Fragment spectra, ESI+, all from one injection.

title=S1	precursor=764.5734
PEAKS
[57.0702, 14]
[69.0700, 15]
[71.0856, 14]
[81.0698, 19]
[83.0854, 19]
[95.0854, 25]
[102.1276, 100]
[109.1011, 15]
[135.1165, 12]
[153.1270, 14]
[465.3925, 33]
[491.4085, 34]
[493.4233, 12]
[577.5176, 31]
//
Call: Low-mass fragments fit 153.1270 C10H17O+, 135.1165 C10H15+, 109.1011 C8H13+, 102.1276 C6H16N+, 95.0854 C7H11+, 83.0854 C6H11+, 81.0698 C6H9+, 71.0856 C5H11+, 69.0700 C5H9+, 57.0702 C4H9+. No formula scored well. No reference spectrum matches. The spectrum may be mixed. tR 1410 s. Collision energy 27.5.

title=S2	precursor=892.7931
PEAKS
[57.0702, 41] C4H9+
[67.0543, 62] C5H7+
[69.0700, 38] C5H9+
[81.0699, 90] C6H9+
[83.0855, 49] C6H11+
[93.0699, 37] C7H9+
[95.0854, 100] C7H11+
[97.1011, 36] C7H13+
[109.1011, 57] C8H13+
[121.1010, 50] C9H13+
[123.1167, 36] C9H15+
[135.1166, 36] C10H15+
[547.4714, 72] C35H63O4+
[577.5187, 40] C37H69O4+
//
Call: Best ion formula, uncertain: C55H106NO7+. The spectrum may be mixed. tR 1410 s. Collision energy 27.5.

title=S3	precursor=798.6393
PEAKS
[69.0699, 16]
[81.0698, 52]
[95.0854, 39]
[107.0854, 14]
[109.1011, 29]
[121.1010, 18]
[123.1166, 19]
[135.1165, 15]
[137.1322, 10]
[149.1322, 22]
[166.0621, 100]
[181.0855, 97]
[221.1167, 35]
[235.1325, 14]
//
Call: Low-mass fragments fit 149.1322 C11H17+, 137.1322 C10H17+, 135.1165 C10H15+, 123.1166 C9H15+, 121.1010 C9H13+, 109.1011 C8H13+, 107.0854 C8H11+, 95.0854 C7H11+, 81.0698 C6H9+, 69.0699 C5H9+. No formula scored well. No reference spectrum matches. The spectrum may be mixed. tR 1410 s. Collision energy 27.5.

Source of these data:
Instrument: Thermo Q Exactive Orbitrap
Study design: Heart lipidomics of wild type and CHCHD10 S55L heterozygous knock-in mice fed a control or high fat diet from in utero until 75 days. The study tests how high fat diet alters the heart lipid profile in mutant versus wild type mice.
Run type: pooled QC
Method: positive mode
Sample metadata: treatment: Control Diet; material: Heart; chromatography: Reversed phase; Imtakt Cadenza CD-C18 (150 x 2.1mm, 3um)
Title: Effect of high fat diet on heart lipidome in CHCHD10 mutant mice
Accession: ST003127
